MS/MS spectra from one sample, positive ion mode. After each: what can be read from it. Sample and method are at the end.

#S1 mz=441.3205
other peaks [<25%] | 441.3226 [C25H45O6+ (precursor)], 135.1168 [C10H15+], 123.1169 [C9H15+], 121.1013 [C9H13+], 117.0548 [C5H9O3+], 109.1015 [C8H13+], 97.1016 [C7H13+], 83.0861 [C6H11+], 81.0705 [C6H9+], 71.0861 [C5H11+], 69.0705 [C5H9+], 67.0549 [C5H7+], 57.0706 [C4H9+], 57.0342 [C3H5O+]
main peaks [>25%] | 381.2995 [C23H41O4+], 265.2524 [C18H33O+], 159.0652 [C7H11O4+], 95.0860 [C7H11+]
Identity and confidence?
Likely formula C25H44O6 ([M+H]+, ion C25H45O6+). Class: Glycerolipids. RT = 11.5 min

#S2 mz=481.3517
other peaks [<25%] | 220.9831, 189.1121 [C9H17O4+], 187.0964 [C9H15O4+], 169.0857 [C9H13O3+], 141.0909 [C8H13O2+], 111.0807 [C7H11O+], 109.1015 [C8H13+], 105.0702 [C8H9+], 85.1017 [C6H13+], 83.0861 [C6H11+], 79.0548 [C6H7+], 71.0862 [C5H11+], 67.0549 [C5H7+], 57.0706 [C4H9+]
main peaks [>25%] | 481.3521 [C28H49O6+ (precursor)], 123.0805 [C8H11O+], 95.0859 [C7H11+], 81.0704 [C6H9+]
Identity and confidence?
Best ion formula, uncertain: C28H49O6+. RT = 11.6 min

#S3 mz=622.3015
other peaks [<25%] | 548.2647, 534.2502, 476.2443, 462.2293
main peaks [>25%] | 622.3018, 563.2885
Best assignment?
Neutral losses: C6H10O4 to 476.2443. Tentative formulas, best first: C35H44NO9+, score 0.18. RT = 11.6 min

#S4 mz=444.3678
other peaks [<25%] | 363.2879, 349.3084, 345.2778, 343.7871, 301.7053, 279.2316, 183.1383 [C11H19O2+], 145.0860 [C7H13O3+], 123.1171 [C9H15+], 109.1013 [C8H13+], 95.0860 [C7H11+], 83.0860 [C6H11+], 81.0705 [C6H9+], 69.0704 [C5H9+], 67.0549 [C5H7+], 57.0706 [C4H9+]
main peaks [>25%] | 215.2252, 215.2122
Identity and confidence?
Best ion formula, uncertain: C25H50NO5+. RT = 11.7 min

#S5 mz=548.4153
other peaks [<25%] | 545.0656, 523.6126, 437.1732, 336.8546, 290.7323, 234.8453, 197.9988, 151.0753 [C9H11O2+], 100.1125 [C6H14N+], 83.0862 [C6H11+], 65.0383 [C5H5+]
main peaks [>25%] | 513.3784 [C29H53O7+], 313.2730, 275.1486 [C13H23O6+], 159.1018 [C8H15O3+], 123.0806 [C8H11O+], 109.1012 [C8H13+], 95.0859 [C7H11+]
Identity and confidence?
Ion formula C29H58NO8+; adduct and structure open. This ion alone may not settle the call. RT = 11.8 min

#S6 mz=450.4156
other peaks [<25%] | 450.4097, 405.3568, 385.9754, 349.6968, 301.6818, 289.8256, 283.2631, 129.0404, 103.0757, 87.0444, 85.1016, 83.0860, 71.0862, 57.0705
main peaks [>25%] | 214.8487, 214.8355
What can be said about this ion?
Low-mass fragments fit 103.0757 C5H11O2+, 87.0444 C4H7O2+, 85.1016 C6H13+, 83.0860 C6H11+. RT = 11.8 min

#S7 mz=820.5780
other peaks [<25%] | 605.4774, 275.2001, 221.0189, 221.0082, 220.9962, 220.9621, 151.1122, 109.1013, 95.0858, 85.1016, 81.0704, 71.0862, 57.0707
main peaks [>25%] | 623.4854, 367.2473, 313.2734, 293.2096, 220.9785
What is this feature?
Low-mass fragments fit 151.1122 C10H15O+, 109.1013 C8H13+, 95.0858 C7H11+, 85.1016 C6H13+, 81.0704 C6H9+. RT = 11.8 min

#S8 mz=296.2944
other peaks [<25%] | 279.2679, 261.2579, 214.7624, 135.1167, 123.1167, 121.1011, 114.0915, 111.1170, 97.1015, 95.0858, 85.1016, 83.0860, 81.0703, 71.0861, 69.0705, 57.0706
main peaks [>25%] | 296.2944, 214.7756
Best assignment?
Ion formula C19H38NO+; adduct and structure open. RT = 11.9 min

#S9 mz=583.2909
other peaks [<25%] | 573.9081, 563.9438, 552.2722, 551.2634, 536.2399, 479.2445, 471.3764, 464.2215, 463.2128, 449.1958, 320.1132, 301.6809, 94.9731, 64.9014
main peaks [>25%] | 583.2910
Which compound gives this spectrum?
Tentative formulas, best first: C33H43O9+, score 0.11. RT = 11.9 min

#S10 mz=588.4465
other peaks [<25%] | 560.0759, 539.3951 [C31H55O7+], 442.3289, 301.6822, 283.1539 [C15H23O5+], 209.1174 [C12H17O3+], 191.1069 [C12H15O2+], 181.1223 [C11H17O2+], 163.1118 [C11H15O+], 153.1272 [C10H17O+], 111.0444 [C6H7O2+], 109.1014 [C8H13+], 95.0859 [C7H11+], 81.0705 [C6H9+]
main peaks [>25%] | 553.4093 [C32H57O7+], 315.1805 [C16H27O6+], 313.2732, 227.1273 [C12H19O4+]
Best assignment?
Ion formula C32H62NO8+; adduct and structure open. RT = 12.1 min

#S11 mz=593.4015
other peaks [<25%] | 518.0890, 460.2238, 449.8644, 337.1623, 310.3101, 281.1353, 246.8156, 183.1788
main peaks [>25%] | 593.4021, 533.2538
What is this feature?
Ion formula C32H58NaO8+; adduct and structure open. This ion alone may not settle the call. RT = 12.1 min

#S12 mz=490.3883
other peaks [<25%] | 299.2219, 221.0264, 221.0077, 220.9981, 220.9836, 83.0861 [C6H11+]
main peaks [>25%] | 100.1124 [C6H14N+]
Which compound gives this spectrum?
Likely formula C30H51NO4 ([M+H]+, ion C30H52NO4+). RT = 12.1 min

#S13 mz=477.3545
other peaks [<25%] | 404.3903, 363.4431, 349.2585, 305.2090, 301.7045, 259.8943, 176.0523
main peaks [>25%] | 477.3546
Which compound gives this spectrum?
Best ion formula, uncertain: C27H50NaO5+. This ion alone may not settle the call. RT = 12.2 min

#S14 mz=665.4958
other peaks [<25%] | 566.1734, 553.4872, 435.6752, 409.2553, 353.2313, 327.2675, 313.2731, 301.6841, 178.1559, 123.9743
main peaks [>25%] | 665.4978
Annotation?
Best ion formula, uncertain: C37H70NaO8+. This scan alone may not settle the call. RT = 12.2 min

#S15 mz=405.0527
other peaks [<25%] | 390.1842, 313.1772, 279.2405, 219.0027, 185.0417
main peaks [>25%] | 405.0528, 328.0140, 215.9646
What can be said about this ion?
Unknown. RT = 12.3 min

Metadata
Source given for the study: environmental samples
Preparation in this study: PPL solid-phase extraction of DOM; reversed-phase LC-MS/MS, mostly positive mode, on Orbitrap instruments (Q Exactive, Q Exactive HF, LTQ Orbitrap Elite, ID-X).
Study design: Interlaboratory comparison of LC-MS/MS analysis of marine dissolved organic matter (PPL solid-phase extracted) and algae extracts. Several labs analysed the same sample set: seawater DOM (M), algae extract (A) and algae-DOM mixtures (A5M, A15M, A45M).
Sample: material: algae extract 45% in marine DOM; extract: PPL solid-phase extraction; method: laboratory 8
Study: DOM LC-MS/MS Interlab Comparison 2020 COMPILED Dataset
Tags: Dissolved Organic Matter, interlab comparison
